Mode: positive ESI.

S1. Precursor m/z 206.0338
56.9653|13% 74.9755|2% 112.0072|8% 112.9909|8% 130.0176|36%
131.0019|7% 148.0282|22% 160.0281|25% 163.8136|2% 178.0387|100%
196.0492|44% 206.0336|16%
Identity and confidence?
Reads as calcium adduct ion (CaC5H12NO5+). Retention time: 0.3 min.

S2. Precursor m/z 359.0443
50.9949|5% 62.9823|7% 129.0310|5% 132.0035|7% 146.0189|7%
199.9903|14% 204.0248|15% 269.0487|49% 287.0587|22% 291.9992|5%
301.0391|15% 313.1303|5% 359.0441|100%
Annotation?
Ranked ion formulas (unconfirmed): C9H12N4NaO10+ 0.42. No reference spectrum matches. Retention time: 0.3 min.

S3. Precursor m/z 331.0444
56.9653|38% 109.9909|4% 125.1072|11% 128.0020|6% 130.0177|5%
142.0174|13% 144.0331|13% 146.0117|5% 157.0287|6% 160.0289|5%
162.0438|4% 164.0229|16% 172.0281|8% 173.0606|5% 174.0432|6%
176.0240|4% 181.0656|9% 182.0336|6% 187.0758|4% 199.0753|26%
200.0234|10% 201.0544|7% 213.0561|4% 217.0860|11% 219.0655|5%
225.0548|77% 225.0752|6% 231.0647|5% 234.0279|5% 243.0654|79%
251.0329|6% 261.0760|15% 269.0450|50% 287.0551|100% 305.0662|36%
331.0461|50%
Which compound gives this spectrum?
Losses from the precursor: CO2 to 287.0551. Fragments with one fitting formula: 125.1072 C7H13N2+. No formula scored well. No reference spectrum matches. Retention time: 0.3 min.

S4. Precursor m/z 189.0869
56.0500|18% [C3H6N+] 58.0657|8% [C3H8N+] 70.0655|3% 74.0604|2% 102.0551|100% [C4H8NO2+ (C3H5NO2 lost)]
114.0550|4% 130.0739|3% 143.0817|4% [C6H11N2O2+ (CH2O2 lost)] 189.0871|14% [C7H13N2O4+ (precursor)]
What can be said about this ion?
[M+H]+ of C7H12N2O4; best candidate, uncertain: 2-[3-(carboxymethyl)imidazolidin-1-yl]acetic acid, O=C(O)CN1CCN(CC(=O)O)C1. Likely class: Carboxylic acids and derivatives. Retention time: 0.4 min.
Ranked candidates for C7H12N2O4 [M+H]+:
- 0.63 2-[3-(carboxymethyl)imidazolidin-1-yl]acetic acid, O=C(O)CN1CCN(CC(=O)O)C1
- 0.37 other

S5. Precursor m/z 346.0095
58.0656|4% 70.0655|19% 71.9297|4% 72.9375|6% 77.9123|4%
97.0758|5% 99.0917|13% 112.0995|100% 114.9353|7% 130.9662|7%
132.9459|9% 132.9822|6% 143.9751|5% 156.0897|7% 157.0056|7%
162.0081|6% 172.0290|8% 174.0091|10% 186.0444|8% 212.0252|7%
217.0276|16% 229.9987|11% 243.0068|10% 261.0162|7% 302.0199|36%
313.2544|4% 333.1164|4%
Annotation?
Losses from the precursor: CO2 to 302.0199. Fragments with one fitting formula: 99.0917 C5H11N2+, 70.0655 C4H8N+. No formula scored well. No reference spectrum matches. Retention time: 0.4 min.

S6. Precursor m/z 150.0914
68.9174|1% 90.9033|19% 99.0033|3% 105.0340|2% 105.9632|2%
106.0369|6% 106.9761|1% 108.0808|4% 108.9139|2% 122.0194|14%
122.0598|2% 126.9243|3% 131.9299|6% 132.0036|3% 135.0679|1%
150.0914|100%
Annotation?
Best ion formula, uncertain: C9H12NO+. A better scan would help confirm this. Retention time: 0.4 min.

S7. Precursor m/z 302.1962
62.0604|7% [C2H8NO+] 78.0268|3% 81.0701|6% [C6H9+] 88.0622|4% 102.0913|100% [C5H12NO+]
112.0993|6% 123.1165|28% [C9H15+] 128.1066|5% [C7H14NO+] 148.8430|4% 200.9090|3%
302.1963|50% [C15H28NO5+ (precursor)]
What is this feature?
[M+H]+ of C15H27NO5; best candidate, uncertain: CC1(C)CC(OC(=O)CCC(=O)O)CC(C)(C)N1CCO. Retention time: 0.7 min.
Ranked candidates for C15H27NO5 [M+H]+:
- 0.64 CC1(C)CC(OC(=O)CCC(=O)O)CC(C)(C)N1CCO
- 0.05 CC1(C)CC(O)CC(C)(C)N1CCOC(=O)CCC(=O)O
- 0.04 CCON1C(C)(C)CC(OC(=O)CCC(=O)O)CC1(C)C
- 0.03 CC(O)N1C(C)(C)CC(OC(=O)CCC(=O)O)CC1(C)C
- 0.24 other

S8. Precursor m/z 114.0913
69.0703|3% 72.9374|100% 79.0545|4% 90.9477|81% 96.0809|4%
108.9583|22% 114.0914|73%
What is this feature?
Best ion formula, uncertain: C6H12NO+. Much of the strong signal is not assigned to this ion. Retention time: 1.0 min.

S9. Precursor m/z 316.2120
78.0717|2% 84.0808|7% [C5H10N+] 85.0648|8% [C5H9O+] 99.0442|4% 102.0914|6% [C5H12NO+]
115.0388|5% [C5H7O3+] 123.1173|3% 159.0652|26% [C7H11O4+] 176.0922|26% [C7H14NO4+] 216.1232|100% [C10H18NO4+]
238.7288|3% 316.2120|98% [C16H30NO5+ (precursor)]
What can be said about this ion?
[M+H]+ of C16H29NO5; best candidate, uncertain: COC(=O)CCC(=O)OCCN1C(C)(C)CC(O)CC1(C)C. Retention time: 1.4 min.
Ranked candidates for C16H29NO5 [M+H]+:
- 0.66 COC(=O)CCC(=O)OCCN1C(C)(C)CC(O)CC1(C)C
- 0.06 C=C(CC(=O)OC)OOCCN1C(C)(C)CC(O)CC1(C)C
- 0.03 COC(=O)CCC(=O)OCCN1C(C)(C)CCC(O)C1(C)C
- 0.25 other

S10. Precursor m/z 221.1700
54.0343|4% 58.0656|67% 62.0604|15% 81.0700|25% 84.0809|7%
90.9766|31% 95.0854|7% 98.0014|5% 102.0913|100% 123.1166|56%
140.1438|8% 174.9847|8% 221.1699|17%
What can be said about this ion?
Fragments with one fitting formula: 102.0913 C5H12NO+, 62.0604 C2H8NO+, 58.0656 C3H8N+. No formula scored well. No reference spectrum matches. Retention time: 2.3 min.

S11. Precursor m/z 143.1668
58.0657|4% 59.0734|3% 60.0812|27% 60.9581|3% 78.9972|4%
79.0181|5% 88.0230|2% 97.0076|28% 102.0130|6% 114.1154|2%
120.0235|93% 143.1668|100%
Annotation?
No formula scored well. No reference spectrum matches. Retention time: 2.8 min.

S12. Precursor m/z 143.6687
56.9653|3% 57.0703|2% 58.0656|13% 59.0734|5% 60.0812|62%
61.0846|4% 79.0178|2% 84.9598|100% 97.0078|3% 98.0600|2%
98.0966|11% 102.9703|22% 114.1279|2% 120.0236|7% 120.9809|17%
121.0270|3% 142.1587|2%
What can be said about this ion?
No formula scored well. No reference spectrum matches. Retention time: 2.9 min.

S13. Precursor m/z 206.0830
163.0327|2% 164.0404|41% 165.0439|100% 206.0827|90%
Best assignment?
Ion formula C11H13N2S+; adduct and structure open. What was isolated is the M+1 isotope of that ion. Retention time: 2.9 min.

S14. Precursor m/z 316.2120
55.0184|9% [C3H3O+] 82.9904|2% 86.0965|100% [C5H12N+] 113.0598|9% [C6H9O2+] 129.9400|3%
131.0351|2% 146.1177|24% [C7H16NO2+] 155.8579|2% 222.2736|3% 242.9437|3%
275.2964|3% 307.0757|3% 316.2121|29% [C16H30NO5+ (precursor)]
What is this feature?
Likely formula C16H29NO5 ([M+H]+, ion C16H30NO5+). A better scan would help confirm this. Retention time: 3.1 min.
Ranked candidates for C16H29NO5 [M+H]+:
- 0.08 CC(C)CC(NC(=O)CCCCCCCCC(=O)O)C(=O)O (in silico)
- 0.04 CCC(C)C(NC(=O)CCCCCCCCC(=O)O)C(=O)O (in silico)
- 0.88 other

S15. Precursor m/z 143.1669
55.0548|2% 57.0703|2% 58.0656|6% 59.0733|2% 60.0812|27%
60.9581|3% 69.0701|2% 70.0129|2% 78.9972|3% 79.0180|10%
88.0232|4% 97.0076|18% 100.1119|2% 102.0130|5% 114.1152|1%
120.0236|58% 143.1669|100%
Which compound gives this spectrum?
No formula scored well. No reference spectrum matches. Retention time: 3.2 min.

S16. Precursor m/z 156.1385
55.0548|4% 57.0704|20% [C4H9+ (C5H9NO lost)] 72.0811|100% [C4H10N+ (C5H8O lost)] 72.9375|2% 113.9640|3%
114.9646|3%
Which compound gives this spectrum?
Likely formula C9H17NO ([M+H]+, ion C9H18NO+). Retention time: 3.3 min.

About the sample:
Source given for the study: environmental samples
Mass spectrometer: Q Exactive
Preparation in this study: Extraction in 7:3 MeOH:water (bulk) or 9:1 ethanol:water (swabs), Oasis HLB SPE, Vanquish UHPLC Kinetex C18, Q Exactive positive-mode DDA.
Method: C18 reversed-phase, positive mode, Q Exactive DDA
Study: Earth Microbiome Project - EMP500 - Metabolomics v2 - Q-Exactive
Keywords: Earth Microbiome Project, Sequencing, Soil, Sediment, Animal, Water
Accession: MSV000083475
